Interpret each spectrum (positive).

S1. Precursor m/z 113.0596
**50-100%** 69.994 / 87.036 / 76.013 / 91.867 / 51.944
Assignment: Ion formula probably C6H9O2+. Much of the strong signal is not assigned to this ion. The spectrum may be mixed. tR 19.8 min. Energy setting: 30.

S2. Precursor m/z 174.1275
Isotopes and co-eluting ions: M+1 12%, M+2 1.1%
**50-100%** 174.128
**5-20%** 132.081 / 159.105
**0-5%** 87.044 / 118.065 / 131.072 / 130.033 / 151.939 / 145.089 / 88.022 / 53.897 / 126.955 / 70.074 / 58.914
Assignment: [M+H]+ of C12H15N, probably 2,2,4-Trimethyl-1,2-dihydroquinoline, CC1=CC(C)(C)Nc2ccccc21. This scan alone may not settle the call. tR 19.9 min. Energy setting: 30.
Peak assignments: m/z 118.065 C8H8N+ (C4H8 lost); m/z 131.072 C9H9N+•; m/z 132.081 C9H10N+ (C3H6 lost); m/z 145.089 C10H11N+•; m/z 159.105 C11H13N+•; m/z 174.128 C12H16N+ (precursor)
Possible structures for C12H15N [M+H]+ (probability): 0.77 2,2,4-Trimethyl-1,2-dihydroquinoline, CC1=CC(C)(C)Nc2ccccc21; 0.23 not listed

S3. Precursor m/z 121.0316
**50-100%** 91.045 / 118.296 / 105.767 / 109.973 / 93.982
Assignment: Ion formula probably C4H9O2S+. Much of the strong signal is not assigned to this ion. The spectrum may be mixed. tR 19.6 min. Energy setting: 30.

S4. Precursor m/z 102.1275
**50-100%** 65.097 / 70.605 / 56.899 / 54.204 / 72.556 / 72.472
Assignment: Ion formula probably C6H16N+. This scan alone may not settle the call. Much of the strong signal is not assigned to this ion. The spectrum may be mixed. tR 19.9 min. Energy setting: 30.

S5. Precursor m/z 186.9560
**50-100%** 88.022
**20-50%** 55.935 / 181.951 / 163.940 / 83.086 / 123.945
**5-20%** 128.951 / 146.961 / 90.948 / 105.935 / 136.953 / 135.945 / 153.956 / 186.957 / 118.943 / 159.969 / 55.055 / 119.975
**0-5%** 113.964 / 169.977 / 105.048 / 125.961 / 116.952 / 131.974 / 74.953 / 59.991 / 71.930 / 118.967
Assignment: Likely inorganic or metal-containing ion. The spectrum may be mixed. tR 19.7 min. Energy setting: 30.

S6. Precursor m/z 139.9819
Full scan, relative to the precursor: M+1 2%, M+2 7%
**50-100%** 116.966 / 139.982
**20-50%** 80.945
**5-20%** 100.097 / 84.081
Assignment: Likely inorganic or metal-containing ion. tR 19.7 min. Energy setting: 30.

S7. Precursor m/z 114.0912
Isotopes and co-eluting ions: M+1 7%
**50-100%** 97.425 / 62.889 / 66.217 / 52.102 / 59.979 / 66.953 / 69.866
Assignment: Ion formula probably C6H12NO+. Much of the strong signal is not assigned to this ion. tR 19.9 min. Energy setting: 30.

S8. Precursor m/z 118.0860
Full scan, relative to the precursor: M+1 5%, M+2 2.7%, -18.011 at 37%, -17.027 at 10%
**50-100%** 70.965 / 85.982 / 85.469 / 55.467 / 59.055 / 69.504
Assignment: Ion formula C5H12NO2+; adduct and structure open. Much of the strong signal is not assigned to this ion. tR 19.9 min. Energy setting: 30.

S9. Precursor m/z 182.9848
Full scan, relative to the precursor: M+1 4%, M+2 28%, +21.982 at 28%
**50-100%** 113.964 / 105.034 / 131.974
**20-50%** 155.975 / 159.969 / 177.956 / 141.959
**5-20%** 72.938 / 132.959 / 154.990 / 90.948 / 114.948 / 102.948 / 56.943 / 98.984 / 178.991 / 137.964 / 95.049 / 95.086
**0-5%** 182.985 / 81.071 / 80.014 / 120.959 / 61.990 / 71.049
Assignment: Likely inorganic or metal-containing ion. tR 19.9 min. Energy setting: 30.

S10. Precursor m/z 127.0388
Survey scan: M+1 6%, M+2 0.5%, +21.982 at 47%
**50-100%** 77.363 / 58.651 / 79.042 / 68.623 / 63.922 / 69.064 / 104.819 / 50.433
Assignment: Ion formula probably C6H7O3+. Much of the strong signal is not assigned to this ion. tR 19.7 min. Energy setting: 30.

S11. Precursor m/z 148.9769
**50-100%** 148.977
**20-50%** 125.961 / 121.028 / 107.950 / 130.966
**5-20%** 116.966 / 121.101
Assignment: Likely inorganic or metal-containing ion. The spectrum may be mixed. tR 19.9 min. Energy setting: 30.

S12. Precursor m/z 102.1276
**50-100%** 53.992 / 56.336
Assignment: Ion formula probably C6H16N+. This scan alone may not settle the call. Much of the strong signal is not assigned to this ion. The spectrum may be mixed. tR 19.6 min. Energy setting: 30.

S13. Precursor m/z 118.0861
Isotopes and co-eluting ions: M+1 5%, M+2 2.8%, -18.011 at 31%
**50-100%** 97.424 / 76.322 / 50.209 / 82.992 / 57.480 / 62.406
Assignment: Ion formula probably C5H12NO2+. This scan alone may not settle the call. Much of the strong signal is not assigned to this ion. tR 19.6 min. Energy setting: 30.

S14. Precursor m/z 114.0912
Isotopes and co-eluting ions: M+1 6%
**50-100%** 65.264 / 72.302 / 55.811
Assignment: Ion formula probably C6H12NO+. This scan alone may not settle the call. Much of the strong signal is not assigned to this ion. tR 19.7 min. Energy setting: 30.

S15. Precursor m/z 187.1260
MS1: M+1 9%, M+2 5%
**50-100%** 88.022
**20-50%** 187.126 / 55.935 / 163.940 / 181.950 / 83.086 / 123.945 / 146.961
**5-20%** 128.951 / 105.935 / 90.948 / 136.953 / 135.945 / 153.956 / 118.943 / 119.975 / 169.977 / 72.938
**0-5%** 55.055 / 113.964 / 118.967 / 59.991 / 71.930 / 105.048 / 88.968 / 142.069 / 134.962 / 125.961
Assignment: Ion formula C9H19N2S+; adduct and structure open. This scan alone may not settle the call. Much of the strong signal is not assigned to this ion. tR 19.7 min. Energy setting: 30.

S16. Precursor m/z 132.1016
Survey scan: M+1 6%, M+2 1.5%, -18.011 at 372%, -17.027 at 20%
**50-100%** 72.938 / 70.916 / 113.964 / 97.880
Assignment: Ion formula probably C6H14NO2+. Much of the strong signal is not assigned to this ion. tR 19.7 min. Energy setting: 30.

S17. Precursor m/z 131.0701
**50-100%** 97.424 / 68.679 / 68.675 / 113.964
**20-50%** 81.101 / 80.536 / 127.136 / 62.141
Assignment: Ion formula probably C6H11O3+. Much of the strong signal is not assigned to this ion. The spectrum may be mixed. tR 19.9 min. Energy setting: 30.

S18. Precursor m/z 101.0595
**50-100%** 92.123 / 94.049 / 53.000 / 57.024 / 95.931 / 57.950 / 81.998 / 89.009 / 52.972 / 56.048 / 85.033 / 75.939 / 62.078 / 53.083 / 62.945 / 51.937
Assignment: Ion formula probably C5H9O2+. Another ion of the same compound would help confirm this. Much of the strong signal is not assigned to this ion. The spectrum may be mixed. tR 19.9 min. Energy setting: 30.

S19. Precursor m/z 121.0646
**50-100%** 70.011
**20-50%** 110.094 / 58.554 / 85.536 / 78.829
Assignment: Ion formula C8H9O+; adduct and structure open. Possibly formed in the source. Much of the strong signal is not assigned to this ion. The spectrum may be mixed. tR 19.9 min. Energy setting: 30.

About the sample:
Mass spectrometer: Thermo Scientific Q Exactive Plus
